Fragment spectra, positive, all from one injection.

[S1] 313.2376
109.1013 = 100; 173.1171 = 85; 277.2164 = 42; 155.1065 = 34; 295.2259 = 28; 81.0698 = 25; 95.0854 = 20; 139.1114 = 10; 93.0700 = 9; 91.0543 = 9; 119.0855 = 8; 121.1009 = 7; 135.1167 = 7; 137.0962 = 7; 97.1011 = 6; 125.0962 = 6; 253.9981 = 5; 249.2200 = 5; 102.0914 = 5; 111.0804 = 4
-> Tentatively the lipid FA 18:2;O2 (C18H32O4, [M+H]+). (p = 0.58). RT 4.1 min.
Peak formulas, by exact mass: 81.0698 C6H9+; 91.0543 C7H7+; 93.0700 C7H9+; 95.0854 C7H11+; 97.1011 C7H13+; 109.1013 C8H13+; 111.0804 C7H11O+; 119.0855 C9H11+; 121.1009 C9H13+; 125.0962 C8H13O+; 135.1167 C10H15+; 137.0962 C9H13O+; 139.1114 C9H15O+; 155.1065 C9H15O2+; 173.1171 C9H17O3+; 249.2200 C17H29O+; 277.2164 C18H29O2+; 295.2259 C18H31O3+

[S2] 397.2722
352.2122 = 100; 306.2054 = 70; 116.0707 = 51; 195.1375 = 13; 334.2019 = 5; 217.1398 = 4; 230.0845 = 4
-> Fragments with one fitting formula: 116.0707 C5H10NO2+. Candidate ion formulas, none certain: C21H37N2O5+ (score 0.10, explains 89%). RT 4.1 min.

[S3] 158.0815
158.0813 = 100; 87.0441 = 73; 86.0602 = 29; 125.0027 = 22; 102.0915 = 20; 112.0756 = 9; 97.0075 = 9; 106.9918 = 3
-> Best ion formula, uncertain: C7H12NO3+. (p = 0.76). RT 4.2 min.
Peak formulas, by exact mass: 86.0602 C4H8NO+; 87.0441 C4H7O2+; 102.0915 C5H12NO+; 112.0756 C6H10NO+; 158.0813 C7H12NO3+ (precursor)

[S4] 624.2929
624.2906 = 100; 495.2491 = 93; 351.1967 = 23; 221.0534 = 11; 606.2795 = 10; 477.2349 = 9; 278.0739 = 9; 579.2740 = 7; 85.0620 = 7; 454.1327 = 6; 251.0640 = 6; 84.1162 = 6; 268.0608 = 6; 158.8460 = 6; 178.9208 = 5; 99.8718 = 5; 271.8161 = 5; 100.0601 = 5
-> Best ion formula, uncertain: C28H47N3NaO9S+. Class: Carboxylic acids and derivatives. (p = 0.83). RT 4.1 min.
Peak formulas, by exact mass: 221.0534 C8H10N2NaO4+; 495.2491 C23H40N2NaO6S+; 579.2740 C27H44N2NaO8S+; 606.2795 C28H45N3NaO8S+; 624.2906 C28H47N3NaO9S+ (precursor)

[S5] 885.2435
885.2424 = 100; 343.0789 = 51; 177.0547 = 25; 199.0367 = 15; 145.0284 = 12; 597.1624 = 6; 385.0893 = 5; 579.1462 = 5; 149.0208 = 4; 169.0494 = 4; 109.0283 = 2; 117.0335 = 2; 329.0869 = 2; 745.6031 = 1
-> [M+Na]+ of C40H46O21; a weak lead is COc1cc(C=CC(=O)OCC2OC(COC(C)=O)(OC3OC(COC(C)=O)C(O)C(OC(C)=O)C3OC(C)=O)C(OC(=O)C=Cc3ccc(O)c(OC)c3)C2O)ccc1O or something close to it. Class: Carboxylic acids and derivatives. (p = 0.53). RT 4.1 min.
Peak formulas, by exact mass: 109.0283 C6H5O2+; 145.0284 C9H5O2+; 149.0208 C6H6NaO3+; 169.0494 C8H9O4+; 177.0547 C10H9O3+; 199.0367 C10H8NaO3+; 885.2424 C40H46NaO21+ (precursor)
Chance of each structure for C40H46O21 [M+Na]+: COc1cc(C=CC(=O)OCC2OC(COC(C)=O)(OC3OC(COC(C)=O)C(OC(C)=O)C(O)C3OC(C)=O)C(OC(=O)C=Cc3ccc(O)c(OC)c3)C2O)ccc1O, p=30%; COc1cc(C=CC(=O)OCC2OC(COC(C)=O)(OC3OC(COC(C)=O)C(O)C(OC(C)=O)C3OC(C)=O)C(OC(=O)C=Cc3ccc(O)c(OC)c3)C2O)ccc1O, p=19%; COc1cc(C=CC(=O)OCC2OC(COC(C)=O)(OC3OC(COC(C)=O)C(OC(C)=O)C(OC(C)=O)C3O)C(OC(=O)C=Cc3ccc(O)c(OC)c3)C2O)ccc1O, p=12%; COc1cc(C=CC(=O)OCC2OC(CO)(OC3OC(COC(C)=O)C(OC(C)=O)C(OC(C)=O)C3OC(C)=O)C(OC(=O)C=Cc3ccc(O)c(OC)c3)C2O)ccc1O, p=6%; other, p=33%

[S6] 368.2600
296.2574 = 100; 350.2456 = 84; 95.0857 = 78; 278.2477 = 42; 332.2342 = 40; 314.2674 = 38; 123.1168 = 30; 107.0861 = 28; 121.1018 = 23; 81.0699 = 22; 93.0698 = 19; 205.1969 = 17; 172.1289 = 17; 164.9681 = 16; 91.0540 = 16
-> Candidate ion formulas, none certain: C24H34NO2+ (score 0.73, explains 72%). Top candidate: [M+H]+ of C24H33NO2. Assuming C24H34NO2+: main product ions: 350.2456 C24H32NO+, 123.1168 C9H15+, 121.1018 C9H13+, 107.0861 C8H11+, 95.0857 C7H11+, 93.0698 C7H9+, 91.0540 C7H7+, 81.0699 C6H9+. RT 4.3 min.

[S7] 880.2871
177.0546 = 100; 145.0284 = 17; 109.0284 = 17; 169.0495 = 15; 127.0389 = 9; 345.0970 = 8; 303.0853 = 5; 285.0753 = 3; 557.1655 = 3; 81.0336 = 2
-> [M+NH4]+ of C40H46O21; a weak lead is COc1cc(C=CC(=O)OCC2OC(COC(C)=O)(OC3OC(COC(C)=O)C(O)C(OC(C)=O)C3OC(C)=O)C(OC(=O)C=Cc3ccc(O)c(OC)c3)C2O)ccc1O or something close to it. Class: Carboxylic acids and derivatives. (p = 0.53). RT 4.2 min.
Peak formulas, by exact mass: 109.0284 C6H5O2+; 127.0389 C6H7O3+; 145.0284 C9H5O2+; 169.0495 C8H9O4+; 177.0546 C10H9O3+; 303.0853 C16H15O6+; 345.0970 C18H17O7+
Chance of each structure for C40H46O21 [M+NH4]+: COc1cc(C=CC(=O)OCC2OC(COC(C)=O)(OC3OC(COC(C)=O)C(OC(C)=O)C(O)C3OC(C)=O)C(OC(=O)C=Cc3ccc(O)c(OC)c3)C2O)ccc1O, p=30%; COc1cc(C=CC(=O)OCC2OC(COC(C)=O)(OC3OC(COC(C)=O)C(O)C(OC(C)=O)C3OC(C)=O)C(OC(=O)C=Cc3ccc(O)c(OC)c3)C2O)ccc1O, p=19%; COc1cc(C=CC(=O)OCC2OC(COC(C)=O)(OC3OC(COC(C)=O)C(OC(C)=O)C(OC(C)=O)C3O)C(OC(=O)C=Cc3ccc(O)c(OC)c3)C2O)ccc1O, p=9%; other, p=42%

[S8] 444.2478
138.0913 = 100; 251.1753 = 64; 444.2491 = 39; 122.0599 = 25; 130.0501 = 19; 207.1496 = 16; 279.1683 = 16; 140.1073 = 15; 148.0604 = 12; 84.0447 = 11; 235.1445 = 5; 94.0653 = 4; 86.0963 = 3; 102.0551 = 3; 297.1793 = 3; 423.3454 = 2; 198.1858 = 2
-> Best ion formula, uncertain: C19H34N5O7+. The call may need more than this one scan. (p = 0.58). RT 4.1 min.
Peak formulas, by exact mass: 84.0447 C4H6NO+; 122.0599 C7H8NO+; 130.0501 C5H8NO3+; 138.0913 C8H12NO+; 140.1073 C8H14NO+; 148.0604 C5H10NO4+; 207.1496 C12H19N2O+; 235.1445 C13H19N2O2+; 251.1753 C14H23N2O2+; 444.2491 C19H34N5O7+ (precursor)

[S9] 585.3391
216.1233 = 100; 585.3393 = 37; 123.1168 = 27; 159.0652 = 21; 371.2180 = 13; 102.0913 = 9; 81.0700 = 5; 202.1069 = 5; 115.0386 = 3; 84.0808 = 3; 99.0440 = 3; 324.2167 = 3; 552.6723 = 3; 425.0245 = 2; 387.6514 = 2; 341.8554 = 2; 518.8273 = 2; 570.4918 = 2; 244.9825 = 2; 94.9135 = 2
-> Best ion formula, uncertain: C29H49N2O10+. (p = 0.58). RT 4.3 min.
Peak formulas, by exact mass: 81.0700 C6H9+; 102.0913 C5H12NO+; 123.1168 C9H15+; 159.0652 C7H11O4+; 202.1069 C9H16NO4+; 216.1233 C10H18NO4+; 371.2180 C18H31N2O6+; 585.3393 C29H49N2O10+ (precursor)

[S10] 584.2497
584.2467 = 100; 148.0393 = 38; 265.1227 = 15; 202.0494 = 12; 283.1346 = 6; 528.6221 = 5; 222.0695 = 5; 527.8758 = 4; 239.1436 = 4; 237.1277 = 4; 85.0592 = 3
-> [M+H]+ of C31H37NO10; best candidate, uncertain: Pyripyropene A, CC(=O)OCC1(C)C(OC(C)=O)CCC2(C)C1CC(OC(C)=O)C1(C)Oc3cc(-c4cccnc4)oc(=O)c3C(O)C21. Class: Steroids and steroid derivatives. (p = 0.53). RT 4.4 min.
Peak formulas, by exact mass: 148.0393 C8H6NO2+; 202.0494 C11H8NO3+; 237.1277 C17H17O+; 239.1436 C17H19O+; 265.1227 C18H17O2+; 283.1346 C18H19O3+; 584.2467 C31H38NO10+ (precursor)
Chance of each structure for C31H37NO10 [M+H]+: Pyripyropene A, CC(=O)OCC1(C)C(OC(C)=O)CCC2(C)C1CC(OC(C)=O)C1(C)Oc3cc(-c4cccnc4)oc(=O)c3C(O)C21, p=53%; CC(=O)OCC1(C)C(OC(C)=O)CCC2(C)C1CC(OC(C)=O)C1(C)Oc3cc(-c4ccncc4)oc(=O)c3C(O)C21, p=13%; CC(=O)OCC1(C)C(OC(C)=O)CCC2(C)C1CC(OC(C)=O)C1(C)Oc3cc(-c4ccccn4)oc(=O)c3C(O)C21, p=4%; CCC(=O)OCC1(C)C(OC(C)=O)CCC2(C)C3C(O)c4c(cc(-c5cccnc5)oc4=O)OC3C(OC(C)=O)CC12 (in silico), p=3%; other, p=27%

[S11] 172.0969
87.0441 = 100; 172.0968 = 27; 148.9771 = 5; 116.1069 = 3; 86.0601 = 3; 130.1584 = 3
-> Composition C8H14NO3+; not identified further. This scan alone may not settle the call. (p = 0.97). RT 4.1 min.
Peak formulas, by exact mass: 87.0441 C4H7O2+; 172.0968 C8H14NO3+ (precursor)

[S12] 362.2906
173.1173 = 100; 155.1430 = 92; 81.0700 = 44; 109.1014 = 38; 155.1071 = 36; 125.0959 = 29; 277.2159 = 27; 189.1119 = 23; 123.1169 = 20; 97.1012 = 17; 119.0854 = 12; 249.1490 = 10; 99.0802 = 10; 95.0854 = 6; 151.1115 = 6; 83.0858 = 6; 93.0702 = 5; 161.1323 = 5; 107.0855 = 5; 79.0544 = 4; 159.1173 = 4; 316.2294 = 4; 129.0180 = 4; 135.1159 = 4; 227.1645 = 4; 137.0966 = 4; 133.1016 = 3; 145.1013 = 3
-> Tentatively the lipid FA 19:1;O3 (C19H36O5, [M+NH4]+). (p = 0.68). RT 4.3 min.
Peak formulas, by exact mass: 79.0544 C6H7+; 81.0700 C6H9+; 83.0858 C6H11+; 93.0702 C7H9+; 95.0854 C7H11+; 97.1012 C7H13+; 99.0802 C6H11O+; 107.0855 C8H11+; 109.1014 C8H13+; 119.0854 C9H11+; 123.1169 C9H15+; 125.0959 C8H13O+; 129.0180 C5H5O4+; 151.1115 C10H15O+; 155.1071 C9H15O2+; 155.1430 C10H19O+; 159.1173 C12H15+; 161.1323 C12H17+; 173.1173 C9H17O3+; 189.1119 C9H17O4+; 277.2159 C18H29O2+

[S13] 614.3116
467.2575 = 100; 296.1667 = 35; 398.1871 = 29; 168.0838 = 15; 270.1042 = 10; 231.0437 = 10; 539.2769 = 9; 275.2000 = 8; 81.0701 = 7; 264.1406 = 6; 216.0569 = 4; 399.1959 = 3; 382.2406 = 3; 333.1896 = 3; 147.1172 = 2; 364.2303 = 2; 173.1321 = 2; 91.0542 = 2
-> Best ion formula, uncertain: C29H48N3O9S+. This ion alone may not settle the call. (p = 0.71). RT 4.3 min.
Peak formulas, by exact mass: 81.0701 C6H9+; 168.0838 C9H14NS+; 264.1406 C15H22NOS+; 275.2000 C18H27O2+; 296.1667 C16H26NO2S+; 539.2769 C27H43N2O7S+

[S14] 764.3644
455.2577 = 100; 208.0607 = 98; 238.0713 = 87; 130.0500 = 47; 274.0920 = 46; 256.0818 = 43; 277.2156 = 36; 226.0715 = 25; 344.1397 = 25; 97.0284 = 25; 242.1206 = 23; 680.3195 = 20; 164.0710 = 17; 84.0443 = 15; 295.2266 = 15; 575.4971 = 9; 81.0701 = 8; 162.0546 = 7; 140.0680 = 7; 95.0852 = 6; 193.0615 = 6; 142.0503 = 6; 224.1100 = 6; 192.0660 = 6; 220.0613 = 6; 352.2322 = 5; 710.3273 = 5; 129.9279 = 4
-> Fragments with one fitting formula: 142.0503 C6H8NO3+, 130.0500 C5H8NO3+, 95.0852 C7H11+, 84.0443 C4H6NO+, 81.0701 C6H9+. Possible markers: 84.0443 (glutamate or glutamine fragment). RT 4.0 min.

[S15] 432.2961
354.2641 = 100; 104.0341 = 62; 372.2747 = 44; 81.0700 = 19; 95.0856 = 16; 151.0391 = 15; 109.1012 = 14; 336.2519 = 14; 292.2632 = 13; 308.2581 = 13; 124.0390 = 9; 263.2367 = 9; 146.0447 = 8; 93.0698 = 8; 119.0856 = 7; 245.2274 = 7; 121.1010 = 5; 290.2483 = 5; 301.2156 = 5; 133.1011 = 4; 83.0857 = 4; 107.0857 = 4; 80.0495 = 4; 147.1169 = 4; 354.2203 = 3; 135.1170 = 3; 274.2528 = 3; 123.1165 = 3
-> [M+H]+ of C22H41NO7; a weak lead is 4-acetyloxy-2-amino-3,5,14-trihydroxyicos-6-enoic acid, CCCCCCC(O)CCCCCCC=CC(O)C(OC(C)=O)C(O)C(N)C(=O)O or something close to it. (p = 0.52). RT 4.1 min.
Peak formulas, by exact mass: 80.0495 C5H6N+; 81.0700 C6H9+; 83.0857 C6H11+; 93.0698 C7H9+; 95.0856 C7H11+; 104.0341 C3H6NO3+; 107.0857 C8H11+; 109.1012 C8H13+; 119.0856 C9H11+; 121.1010 C9H13+; 124.0390 C6H6NO2+; 133.1011 C10H13+; 146.0447 C5H8NO4+; 151.0391 C8H7O3+; 263.2367 C18H31O+; 290.2483 C19H32NO+; 292.2632 C19H34NO+; 301.2156 C20H29O2+; 308.2581 C19H34NO2+; 336.2519 C20H34NO3+; 354.2641 C20H36NO4+; 372.2747 C20H38NO5+

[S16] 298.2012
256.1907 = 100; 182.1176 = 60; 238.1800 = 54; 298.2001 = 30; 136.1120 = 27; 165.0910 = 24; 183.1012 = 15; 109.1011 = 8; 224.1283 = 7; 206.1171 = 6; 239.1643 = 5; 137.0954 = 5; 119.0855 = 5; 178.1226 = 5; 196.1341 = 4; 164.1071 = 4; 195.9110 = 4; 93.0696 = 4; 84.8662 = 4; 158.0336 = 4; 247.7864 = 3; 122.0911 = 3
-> Best ion formula, uncertain: C16H28NO4+. (p = 0.81). RT 4.2 min.
Peak formulas, by exact mass: 109.1011 C8H13+; 119.0855 C9H11+; 136.1120 C9H14N+; 137.0954 C9H13O+; 165.0910 C10H13O2+; 178.1226 C11H16NO+; 182.1176 C10H16NO2+; 183.1012 C10H15O3+; 196.1341 C11H18NO2+; 224.1283 C12H18NO3+; 238.1800 C14H24NO2+; 239.1643 C14H23O3+; 256.1907 C14H26NO3+; 298.2001 C16H28NO4+ (precursor)

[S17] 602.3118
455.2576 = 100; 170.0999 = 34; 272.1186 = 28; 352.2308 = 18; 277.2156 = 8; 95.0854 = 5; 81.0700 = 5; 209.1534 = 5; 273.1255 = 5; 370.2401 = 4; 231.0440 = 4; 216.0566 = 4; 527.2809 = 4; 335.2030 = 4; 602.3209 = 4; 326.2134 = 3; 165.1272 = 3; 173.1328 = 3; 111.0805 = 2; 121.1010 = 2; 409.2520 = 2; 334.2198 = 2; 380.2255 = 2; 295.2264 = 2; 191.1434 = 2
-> Best ion formula, uncertain: C28H48N3O9S+. Class: Carboxylic acids and derivatives. This scan alone may not settle the call. (p = 0.79). RT 4.0 min.
Peak formulas, by exact mass: 81.0700 C6H9+; 95.0854 C7H11+; 170.0999 C9H16NS+; 209.1534 C13H21O2+; 272.1186 C18H14N3+; 277.2156 C18H29O2+; 455.2576 C23H39N2O5S+

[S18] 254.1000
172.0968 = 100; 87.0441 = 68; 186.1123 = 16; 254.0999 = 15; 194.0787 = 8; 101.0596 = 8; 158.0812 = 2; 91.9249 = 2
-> [M+Na]+ of C10H17NO5; best candidate, uncertain: 2-[acetyl(2-acetyloxyethyl)amino]ethyl acetate, CC(=O)OCCN(CCOC(C)=O)C(C)=O. Class: Carboxylic acids and derivatives. (p = 0.65). RT 4.3 min.
Peak formulas, by exact mass: 87.0441 C4H7O2+; 101.0596 C5H9O2+; 172.0968 C8H14NO3+; 186.1123 C9H16NO3+; 194.0787 C8H13NNaO3+; 254.0999 C10H17NNaO5+ (precursor)
Chance of each structure for C10H17NO5 [M+Na]+: 2-[acetyl(2-acetyloxyethyl)amino]ethyl acetate, CC(=O)OCCN(CCOC(C)=O)C(C)=O, p=65%; other, p=35%

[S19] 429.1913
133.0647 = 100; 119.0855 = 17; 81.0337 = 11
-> Best ion formula, uncertain: C24H29O7+. (p = 0.88). RT 4.4 min.
Peak formulas, by exact mass: 81.0337 C5H5O+; 119.0855 C9H11+; 133.0647 C9H9O+

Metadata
Organism or sample type: Zea mays, Bacillus subtilis
Acquired on: Q-Exactive
Preparation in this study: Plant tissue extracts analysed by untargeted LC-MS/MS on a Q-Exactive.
Time: time point T2
Material: seed
Study: Corn Time Laps II
MassIVE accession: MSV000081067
